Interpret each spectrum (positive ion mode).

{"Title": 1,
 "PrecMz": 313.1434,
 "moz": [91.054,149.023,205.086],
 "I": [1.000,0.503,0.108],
 "label": ["C7H7+","C8H5O3+","C12H13O3+"]}
Assignment: Likely Benzyl butyl phthalate, CCCCOC(=O)c1ccccc1C(=O)OCc1ccccc1 or a close isomer (C19H20O4, [M+H]+). Class: Benzene and substituted derivatives.
Ranked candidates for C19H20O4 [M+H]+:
Benzyl butyl phthalate, CCCCOC(=O)c1ccccc1C(=O)OCc1ccccc1: 0.90
other: 0.10

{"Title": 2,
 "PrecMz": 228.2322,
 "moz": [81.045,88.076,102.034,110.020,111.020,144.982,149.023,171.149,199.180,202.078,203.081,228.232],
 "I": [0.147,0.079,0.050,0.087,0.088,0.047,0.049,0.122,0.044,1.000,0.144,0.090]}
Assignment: By mass alone: 88.076 C4H10NO+. No formula scored well. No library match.

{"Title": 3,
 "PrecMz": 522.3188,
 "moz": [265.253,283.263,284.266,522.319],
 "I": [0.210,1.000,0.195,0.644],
 "label": ["C18H33O+","C18H35O2+","","C25H49NO8P+ (precursor)"]}
Assignment: Ion formula C25H49NO8P+; adduct and structure open. Class: Glycerophospholipids. This scan alone may not settle the call.

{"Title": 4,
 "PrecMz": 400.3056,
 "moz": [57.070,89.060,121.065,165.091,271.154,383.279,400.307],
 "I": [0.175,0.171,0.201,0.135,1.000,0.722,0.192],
 "label": ["C4H9+","","C8H9O+","C10H13O2+","C14H23O5+","C22H39O5+","C22H42NO5+ (precursor)"]}
Assignment: Tentatively Triton X-45(n=4), CC(C)(C)CC(C)(C)c1ccc(OCCOCCOCCOCCO)cc1 (C22H38O5, [M+NH4]+). Class: Benzene and substituted derivatives.
Ranked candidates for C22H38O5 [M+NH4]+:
Triton X-45(n=4), CC(C)(C)CC(C)(C)c1ccc(OCCOCCOCCOCCO)cc1: 0.69
CCCCCC(C)(C)c1ccc(OCCOCCOCCOCCO)cc1: 0.03
other: 0.28

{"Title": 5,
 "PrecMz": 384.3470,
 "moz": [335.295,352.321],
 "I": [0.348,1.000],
 "label": ["C22H39O2+","C22H42NO2+"]}
Assignment: Ion formula C23H46NO3+; adduct and structure open.
Ranked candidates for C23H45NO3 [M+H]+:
Serinolamide A, CCCCCCCCCCCCCC=CCCC(=O)N(C)C(CO)COC: 0.11
methyl 4-(octadecylamino)-4-oxobutanoate, CCCCCCCCCCCCCCCCCCNC(=O)CCC(=O)OC: 0.04
other: 0.85

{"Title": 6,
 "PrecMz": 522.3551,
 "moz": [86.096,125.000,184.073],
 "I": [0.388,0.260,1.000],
 "label": ["C5H12N+","C2H6O4P+","C5H15NO4P+"]}
Assignment: Ion formula C26H53NO7P+; adduct and structure open. Class: Glycerophospholipids.

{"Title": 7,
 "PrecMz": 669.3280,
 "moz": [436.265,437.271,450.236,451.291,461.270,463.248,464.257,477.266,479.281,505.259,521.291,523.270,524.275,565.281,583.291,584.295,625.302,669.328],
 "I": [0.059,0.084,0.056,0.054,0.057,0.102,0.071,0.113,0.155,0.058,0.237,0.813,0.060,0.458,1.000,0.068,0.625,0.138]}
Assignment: Precursor loses C6H10O4 to 523.270. Formula candidates: C32H54NaO11S+ (score 0.32, explains 97%). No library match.

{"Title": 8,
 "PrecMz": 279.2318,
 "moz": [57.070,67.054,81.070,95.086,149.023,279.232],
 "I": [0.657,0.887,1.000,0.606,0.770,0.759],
 "label": ["C4H9+","C5H7+","C6H9+","C7H11+","","C18H31O2+ (precursor)"]}
Assignment: Likely formula C18H30O2 ([M+H]+, ion C18H31O2+).

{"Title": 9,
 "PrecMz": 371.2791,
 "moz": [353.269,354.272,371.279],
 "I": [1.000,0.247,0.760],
 "label": ["C21H37O4+","","C21H39O5+ (precursor)"]}
Assignment: Ion formula C21H39O5+; adduct and structure open. This scan alone may not settle the call.
Ranked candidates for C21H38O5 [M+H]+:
2,2,16,16-tetramethyl-9-oxoheptadecanedioic acid, CC(C)(CCCCCCC(=O)CCCCCCC(C)(C)C(=O)O)C(=O)O: 0.06
other: 0.94

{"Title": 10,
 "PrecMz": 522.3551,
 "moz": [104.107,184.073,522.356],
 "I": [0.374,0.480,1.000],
 "label": ["C5H14NO+","C5H15NO4P+","C26H53NO7P+ (precursor)"]}
Assignment: Ion formula C26H53NO7P+; adduct and structure open. Class: Glycerophospholipids.

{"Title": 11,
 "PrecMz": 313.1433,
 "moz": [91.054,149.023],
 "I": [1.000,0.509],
 "label": ["C7H7+","C8H5O3+"]}
Assignment: Likely Benzyl butyl phthalate, CCCCOC(=O)c1ccccc1C(=O)OCc1ccccc1 or a close isomer (C19H20O4, [M+H]+). Class: Benzene and substituted derivatives.
Ranked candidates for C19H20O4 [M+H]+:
Benzyl butyl phthalate, CCCCOC(=O)c1ccccc1C(=O)OCc1ccccc1: 0.86
other: 0.14

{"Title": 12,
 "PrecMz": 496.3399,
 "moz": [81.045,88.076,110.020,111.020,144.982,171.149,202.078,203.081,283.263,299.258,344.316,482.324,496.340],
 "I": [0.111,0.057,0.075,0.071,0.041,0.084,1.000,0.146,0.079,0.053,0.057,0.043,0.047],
 "label": ["","C4H10NO+","","C2H8O3P+","","","","","C18H35O2+","C18H35O3+","C20H42NO3+","C23H49NO7P+","C24H51NO7P+ (precursor)"]}
Assignment: Ion formula probably C24H51NO7P+. This scan alone may not settle the call.

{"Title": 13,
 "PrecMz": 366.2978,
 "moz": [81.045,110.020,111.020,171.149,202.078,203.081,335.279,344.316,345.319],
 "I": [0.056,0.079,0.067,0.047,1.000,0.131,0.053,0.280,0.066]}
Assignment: Ion formula C20H41NNaO3+; adduct and structure open. This ion alone may not settle the call. Much of the strong signal is not assigned to this ion.

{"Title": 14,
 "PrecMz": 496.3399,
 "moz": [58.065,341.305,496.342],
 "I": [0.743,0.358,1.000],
 "label": ["C3H8N+","C21H41O3+","C24H51NO7P+ (precursor)"]}
Assignment: Ion formula probably C24H51NO7P+. Class: Glycerophospholipids.

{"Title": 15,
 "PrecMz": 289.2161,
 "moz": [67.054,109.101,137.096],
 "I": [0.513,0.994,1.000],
 "label": ["C5H7+","C8H13+","C9H13O+"]}
Assignment: Ion formula C19H29O2+; adduct and structure open.

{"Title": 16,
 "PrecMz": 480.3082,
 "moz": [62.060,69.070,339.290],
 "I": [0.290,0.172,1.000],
 "label": ["C2H8NO+","C5H9+","C21H39O3+"]}
Assignment: Likely formula C23H46NO7P ([M+H]+, ion C23H47NO7P+). Class: Glycerophospholipids.

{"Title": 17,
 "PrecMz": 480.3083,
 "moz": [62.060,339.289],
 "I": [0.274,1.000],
 "label": ["C2H8NO+","C21H39O3+"]}
Assignment: Likely formula C23H46NO7P ([M+H]+, ion C23H47NO7P+). Class: Glycerophospholipids.

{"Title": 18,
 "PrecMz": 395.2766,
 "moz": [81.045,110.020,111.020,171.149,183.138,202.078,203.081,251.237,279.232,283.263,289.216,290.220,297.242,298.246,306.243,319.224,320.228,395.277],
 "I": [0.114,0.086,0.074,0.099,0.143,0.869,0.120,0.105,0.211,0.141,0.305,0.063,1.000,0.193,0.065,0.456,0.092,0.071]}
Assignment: By mass alone: 171.149 C9H19N2O+, 81.045 C4H5N2+. Formula candidates: C21H40NaO5+ (score 0.08, explains 66%). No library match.

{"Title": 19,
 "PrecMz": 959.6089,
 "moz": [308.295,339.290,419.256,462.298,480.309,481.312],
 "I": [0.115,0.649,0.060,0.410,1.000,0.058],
 "label": ["C20H38NO+","C21H39O3+","C21H40O6P+","C23H45NO6P+","C23H47NO7P+",""]}
Assignment: Ion formula probably C46H93N2O14P2+. Class: Glycerophospholipids.

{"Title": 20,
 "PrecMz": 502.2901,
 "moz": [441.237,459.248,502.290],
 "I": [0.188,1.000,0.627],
 "label": ["C21H39NaO6P+","C21H41NaO7P+","C23H46NNaO7P+ (precursor)"]}
Assignment: Likely formula C23H46NO7P ([M+Na]+, ion C23H46NNaO7P+). Class: Glycerophospholipids.

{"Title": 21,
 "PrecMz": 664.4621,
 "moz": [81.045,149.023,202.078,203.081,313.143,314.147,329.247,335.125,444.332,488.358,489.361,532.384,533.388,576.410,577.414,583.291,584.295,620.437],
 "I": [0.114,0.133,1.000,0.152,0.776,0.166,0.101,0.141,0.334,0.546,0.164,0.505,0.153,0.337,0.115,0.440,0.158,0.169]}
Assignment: By mass alone: 81.045 C4H5N2+. No formula scored well. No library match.

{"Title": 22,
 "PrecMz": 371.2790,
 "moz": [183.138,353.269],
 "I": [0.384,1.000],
 "label": ["C11H19O2+","C21H37O4+"]}
Assignment: Ion formula C21H39O5+; adduct and structure open.

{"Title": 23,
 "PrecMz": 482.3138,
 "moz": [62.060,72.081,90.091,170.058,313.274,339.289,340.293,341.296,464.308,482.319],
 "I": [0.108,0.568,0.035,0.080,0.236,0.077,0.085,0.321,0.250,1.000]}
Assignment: Precursor loses C2H8NO4P to 341.296. By mass alone: 90.091 C4H12NO+, 72.081 C4H10N+, 62.060 C2H8NO+. No formula scored well. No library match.

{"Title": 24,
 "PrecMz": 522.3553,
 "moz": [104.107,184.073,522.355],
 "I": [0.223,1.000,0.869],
 "label": ["C5H14NO+","C5H15NO4P+","C26H53NO7P+ (precursor)"]}
Assignment: Ion formula C26H53NO7P+; adduct and structure open. Class: Glycerophospholipids.

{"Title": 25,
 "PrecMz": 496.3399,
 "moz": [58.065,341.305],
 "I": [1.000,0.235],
 "label": ["C3H8N+","C21H41O3+"]}
Assignment: Ion formula probably C24H51NO7P+. Class: Glycerophospholipids.
